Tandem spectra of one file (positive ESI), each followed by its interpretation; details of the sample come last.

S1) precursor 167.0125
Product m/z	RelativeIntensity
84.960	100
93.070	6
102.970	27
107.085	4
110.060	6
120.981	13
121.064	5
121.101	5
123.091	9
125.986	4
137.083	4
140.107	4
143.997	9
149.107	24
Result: Reads as calcium adduct ion (CaC5H7N2O2+). This scan alone may not settle the call. RT 2.0 min.

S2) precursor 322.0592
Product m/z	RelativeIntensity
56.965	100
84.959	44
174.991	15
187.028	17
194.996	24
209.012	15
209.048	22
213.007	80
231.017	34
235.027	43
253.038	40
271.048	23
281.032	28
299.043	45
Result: Reads as calcium adduct ion (CaC13H16NO6+). RT 2.0 min.

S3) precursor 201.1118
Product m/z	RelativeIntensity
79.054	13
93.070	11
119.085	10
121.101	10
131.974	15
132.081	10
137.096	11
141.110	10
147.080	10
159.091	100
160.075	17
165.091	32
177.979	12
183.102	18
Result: Composition C10H17O4+; not identified further. This scan alone may not settle the call. RT 2.1 min.

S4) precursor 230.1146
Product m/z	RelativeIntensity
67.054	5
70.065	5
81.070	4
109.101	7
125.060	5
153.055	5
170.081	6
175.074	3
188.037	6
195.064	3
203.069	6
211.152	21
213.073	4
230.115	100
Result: Ion formula probably C12H17NNaO2+. This ion alone may not settle the call. RT 2.1 min.

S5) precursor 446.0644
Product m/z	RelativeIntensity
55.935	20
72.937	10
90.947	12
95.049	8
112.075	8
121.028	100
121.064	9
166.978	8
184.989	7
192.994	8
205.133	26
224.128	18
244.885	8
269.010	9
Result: Fragments with one fitting formula: 121.064 C8H9O+, 112.075 C6H10NO+, 95.049 C6H7O+. Formula: undetermined. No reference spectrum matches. RT 2.1 min.

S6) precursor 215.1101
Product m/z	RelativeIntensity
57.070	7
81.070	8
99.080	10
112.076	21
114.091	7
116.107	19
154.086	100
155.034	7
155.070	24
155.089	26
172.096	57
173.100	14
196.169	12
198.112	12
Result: Ion formula probably C10H16NO4+. What was isolated is the M+1 isotope of that ion. RT 2.2 min.

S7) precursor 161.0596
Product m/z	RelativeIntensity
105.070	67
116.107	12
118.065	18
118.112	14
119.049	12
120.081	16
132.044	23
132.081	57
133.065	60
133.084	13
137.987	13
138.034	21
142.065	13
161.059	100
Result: Mass differences fit CO to 133.065, C2H2O to 119.049. Fragments with one fitting formula: 105.070 C8H9+. Formula: undetermined. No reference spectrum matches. RT 2.2 min.

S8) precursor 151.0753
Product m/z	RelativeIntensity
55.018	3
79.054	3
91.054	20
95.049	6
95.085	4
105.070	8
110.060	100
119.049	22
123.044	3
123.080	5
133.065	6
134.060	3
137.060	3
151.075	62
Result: Composition C9H11O2+; not identified further. RT 2.3 min.

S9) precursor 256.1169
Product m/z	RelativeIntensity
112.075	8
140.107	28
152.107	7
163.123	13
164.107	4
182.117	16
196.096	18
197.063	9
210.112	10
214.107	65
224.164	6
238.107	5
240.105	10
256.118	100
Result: Composition C12H18NO5+; not identified further. This scan alone may not settle the call. RT 2.3 min.
Peaks:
112.075 C6H10NO+
140.107 C8H14NO+
152.107 C9H14NO+
164.107 C10H14NO+ loss of C2H4O4
182.117 C10H16NO2+ loss of C2H2O3
196.096 C10H14NO3+ loss of C2H4O2
210.112 C11H16NO3+ loss of CH2O2
214.107 C10H16NO4+ loss of C2H2O
238.107 C12H16NO4+ loss of H2O
256.118 C12H18NO5+ precursor

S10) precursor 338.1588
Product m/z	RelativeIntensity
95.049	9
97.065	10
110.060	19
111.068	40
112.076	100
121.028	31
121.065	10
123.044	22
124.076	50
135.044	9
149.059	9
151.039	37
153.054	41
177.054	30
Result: Ion formula probably C17H24NO6+. RT 2.3 min.
Peaks:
95.049 C6H7O+
97.065 C6H9O+
110.060 C6H8NO+
112.076 C6H10NO+
121.028 C7H5O2+
121.065 C8H9O+
123.044 C7H7O2+
124.076 C7H10NO+
135.044 C8H7O2+
149.059 C9H9O2+
151.039 C8H7O3+
153.054 C8H9O3+
177.054 C10H9O3+

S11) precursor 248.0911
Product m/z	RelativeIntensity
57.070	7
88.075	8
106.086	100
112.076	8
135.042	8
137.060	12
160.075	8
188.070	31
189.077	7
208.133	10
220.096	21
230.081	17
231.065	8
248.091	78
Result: Composition C13H14NO4+; not identified further. RT 2.3 min.

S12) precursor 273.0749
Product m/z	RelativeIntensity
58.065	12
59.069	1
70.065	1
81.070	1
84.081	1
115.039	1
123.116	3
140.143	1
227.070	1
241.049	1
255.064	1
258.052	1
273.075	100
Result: Ion formula probably C15H13O5+. RT 2.3 min.

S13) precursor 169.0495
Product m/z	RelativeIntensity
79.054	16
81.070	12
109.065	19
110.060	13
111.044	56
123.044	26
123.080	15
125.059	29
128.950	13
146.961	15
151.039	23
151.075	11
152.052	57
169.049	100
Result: Composition C8H9O4+; not identified further. RT 2.4 min.
Peaks:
79.054 C6H7+ loss of C2H2O4
81.070 C6H9+ loss of C2O4
111.044 C6H7O2+ loss of C2H2O2
123.044 C7H7O2+ loss of CH2O2
125.059 C7H9O2+ loss of CO2
151.039 C8H7O3+ loss of H2O
169.049 C8H9O4+ precursor

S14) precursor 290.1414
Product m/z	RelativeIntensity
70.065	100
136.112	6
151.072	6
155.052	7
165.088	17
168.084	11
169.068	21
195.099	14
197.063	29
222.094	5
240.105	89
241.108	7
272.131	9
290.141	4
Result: Tentative formulas, best first: C13H24NO4S+ (74% of fragment height). The first would be C13H23NO4S as [M+H]+. If C13H24NO4S+: assigned ions: 272.131 C13H22NO3S+, 240.105 C12H18NO2S+, 222.094 C12H16NOS+, 197.063 C10H13O2S+, 169.068 C9H13OS+, 168.084 C9H14NS+, 155.052 C8H11OS+, 136.112 C9H14N+, 70.065 C4H8N+. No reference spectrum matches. RT 2.4 min.

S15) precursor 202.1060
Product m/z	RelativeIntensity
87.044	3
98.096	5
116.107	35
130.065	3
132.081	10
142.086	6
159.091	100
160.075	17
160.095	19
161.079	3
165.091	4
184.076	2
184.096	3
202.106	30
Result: Ion formula probably C9H16NO4+. This scan alone may not settle the call. Some main peaks are unassigned, so the spectrum may be mixed. RT 2.4 min.

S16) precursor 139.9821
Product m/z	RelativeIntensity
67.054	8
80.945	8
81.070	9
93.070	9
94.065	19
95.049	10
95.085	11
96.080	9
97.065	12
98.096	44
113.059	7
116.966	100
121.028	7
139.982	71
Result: Formula: undetermined. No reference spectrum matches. RT 2.4 min.

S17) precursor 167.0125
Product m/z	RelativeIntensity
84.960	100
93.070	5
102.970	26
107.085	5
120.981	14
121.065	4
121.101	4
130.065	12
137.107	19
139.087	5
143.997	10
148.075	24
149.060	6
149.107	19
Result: Reads as calcium adduct ion (CaC5H7N2O2+). This scan alone may not settle the call. RT 2.4 min.

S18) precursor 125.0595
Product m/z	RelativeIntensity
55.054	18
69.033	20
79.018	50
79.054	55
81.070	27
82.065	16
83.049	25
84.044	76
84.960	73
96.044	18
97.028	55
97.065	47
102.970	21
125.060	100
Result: C7H9O2+; most likely C7H8O2 as [M+H]+. No structure assigned. RT 2.4 min.
Structure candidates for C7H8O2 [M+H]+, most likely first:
Methylhydroquinone, Cc1cc(O)ccc1O, p=5%
Gastrodigenin, OCc1ccc(O)cc1, p=4%
3-hydroxybenzyl alcohol, OCc1cccc(O)c1, p=4%
not listed, p=87%
Peaks:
55.054 C4H7+ loss of C3H2O2
69.033 C4H5O+ loss of C3H4O
79.018 C5H3O+ loss of C2H6O
79.054 C6H7+ loss of CH2O2
81.070 C6H9+ loss of CO2
83.049 C5H7O+ loss of C2H2O
97.028 C5H5O2+ loss of C2H4
97.065 C6H9O+ loss of CO
125.060 C7H9O2+ precursor

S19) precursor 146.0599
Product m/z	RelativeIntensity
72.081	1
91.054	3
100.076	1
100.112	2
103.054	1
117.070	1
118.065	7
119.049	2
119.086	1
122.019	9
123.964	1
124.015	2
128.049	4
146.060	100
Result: Ion formula probably C9H8NO+. Possibly formed in the source. RT 2.4 min.
Peaks:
91.054 C7H7+ loss of C2HNO
103.054 C8H7+ loss of HNCO
118.065 C8H8N+ loss of CO
119.049 C8H7O+ loss of HCN
128.049 C9H6N+ loss of H2O
146.060 C9H8NO+ precursor

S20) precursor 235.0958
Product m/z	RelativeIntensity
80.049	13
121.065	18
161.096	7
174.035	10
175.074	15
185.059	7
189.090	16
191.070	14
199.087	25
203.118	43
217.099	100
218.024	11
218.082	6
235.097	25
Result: Ion formula probably C13H15O4+. RT 2.4 min.

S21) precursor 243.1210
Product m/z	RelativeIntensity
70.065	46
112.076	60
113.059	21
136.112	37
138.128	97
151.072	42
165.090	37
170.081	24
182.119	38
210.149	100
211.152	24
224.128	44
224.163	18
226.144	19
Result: Fragments with one fitting formula: 170.081 C8H12NO3+, 138.128 C9H16N+, 136.112 C9H14N+, 113.059 C6H9O2+, 112.076 C6H10NO+, 70.065 C4H8N+. Commonly read as 70.065 (proline immonium), though other structures fit. Formula: undetermined. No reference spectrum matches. RT 2.5 min.

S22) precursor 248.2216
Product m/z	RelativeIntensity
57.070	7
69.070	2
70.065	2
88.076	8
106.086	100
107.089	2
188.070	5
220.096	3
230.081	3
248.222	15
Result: C13H30NO3+; most likely C13H29NO3 as [M+H]+. No structure assigned. RT 2.5 min.
Peaks:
57.070 C4H9+
88.076 C4H10NO+
106.086 C4H12NO2+
248.222 C13H30NO3+ precursor

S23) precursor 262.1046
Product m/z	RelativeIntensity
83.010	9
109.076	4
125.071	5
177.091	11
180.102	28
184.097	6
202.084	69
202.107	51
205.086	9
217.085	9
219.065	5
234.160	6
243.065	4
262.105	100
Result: C12H17NNaO4+; most likely C12H17NO4 as [M+Na]+. No structure assigned. This ion alone may not settle the call. RT 2.5 min.
Peaks:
83.010 C2H4NaO2+
177.091 C11H13O2+ loss of CH4NNaO2
180.102 C10H14NO2+ loss of C2H3NaO2
184.097 C9H14NO3+ loss of C3H3NaO
202.084 C10H13NNaO2+ loss of C2H4O2
202.107 C9H16NO4+ loss of C3HNa
205.086 C12H13O3+ loss of H4NNaO
262.105 C12H17NNaO4+ precursor

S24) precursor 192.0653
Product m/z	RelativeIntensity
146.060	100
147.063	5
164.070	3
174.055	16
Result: [M+H]+ of C10H9NO3, probably (2-oxo-2,3-dihydro-1H-indol-3-yl)acetic acid, O=C(O)CC1C(O)=Nc2ccccc21. RT 2.5 min.
Structure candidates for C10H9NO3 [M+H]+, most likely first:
(2-oxo-2,3-dihydro-1H-indol-3-yl)acetic acid, O=C(O)CC1C(O)=Nc2ccccc21, p=77%
4-hydroxy-1,2-dihydroquinoline-2-carboxylic acid, O=C(O)C1C=C(O)c2ccccc2N1, p=3%
not listed, p=20%
Peaks:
146.060 C9H8NO+ loss of CH2O2
174.055 C10H8NO2+ loss of H2O

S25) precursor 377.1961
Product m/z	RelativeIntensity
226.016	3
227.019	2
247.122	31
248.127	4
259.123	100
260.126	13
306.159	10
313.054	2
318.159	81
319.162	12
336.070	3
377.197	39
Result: Ion formula probably C22H25N4O2+. RT 2.5 min.
Peaks:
247.122 C17H15N2+
259.123 C18H15N2+
306.159 C19H20N3O+ loss of C3H5NO
318.159 C20H20N3O+ loss of C2H5NO
377.197 C22H25N4O2+ precursor

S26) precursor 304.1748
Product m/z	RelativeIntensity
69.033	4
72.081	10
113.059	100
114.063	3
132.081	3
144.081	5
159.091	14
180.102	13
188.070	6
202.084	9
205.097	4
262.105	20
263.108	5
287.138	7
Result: Ion formula probably C14H26NO6+. RT 2.5 min.
Peaks:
69.033 C4H5O+
72.081 C4H10N+
113.059 C6H9O2+
144.081 C10H10N+
188.070 C11H10NO2+

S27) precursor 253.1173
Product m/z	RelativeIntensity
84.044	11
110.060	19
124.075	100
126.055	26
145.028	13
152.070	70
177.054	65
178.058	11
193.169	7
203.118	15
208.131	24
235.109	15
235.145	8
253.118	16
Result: C12H17N2O4+; most likely C12H16N2O4 as [M+H]+. No structure assigned. RT 2.5 min.
Peaks:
84.044 C4H6NO+
110.060 C6H8NO+
124.075 C7H10NO+
126.055 C6H8NO2+
145.028 C9H5O2+
152.070 C8H10NO2+
177.054 C10H9O3+ loss of C2H8N2O
253.118 C12H17N2O4+ precursor

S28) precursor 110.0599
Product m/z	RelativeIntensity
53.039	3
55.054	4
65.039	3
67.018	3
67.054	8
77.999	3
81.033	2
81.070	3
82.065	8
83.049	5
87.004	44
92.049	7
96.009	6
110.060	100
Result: C6H8NO+; most likely C6H7NO as [M+H]+. No structure assigned. RT 2.6 min.

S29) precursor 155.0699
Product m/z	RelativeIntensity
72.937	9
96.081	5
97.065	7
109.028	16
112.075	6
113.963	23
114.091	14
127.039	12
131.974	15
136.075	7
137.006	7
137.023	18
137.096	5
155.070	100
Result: Ion formula probably C8H11O3+. RT 2.6 min.

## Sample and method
Organism or sample type: Alternaria
Instrument: Q Exactive
Preparation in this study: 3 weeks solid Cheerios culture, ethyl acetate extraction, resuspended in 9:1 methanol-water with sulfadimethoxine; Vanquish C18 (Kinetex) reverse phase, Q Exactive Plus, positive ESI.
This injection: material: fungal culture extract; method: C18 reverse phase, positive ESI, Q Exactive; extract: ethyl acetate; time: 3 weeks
Data set: Chemical and Genetic Fungal Diversity
Keywords: LCMS, ALTERNARIA
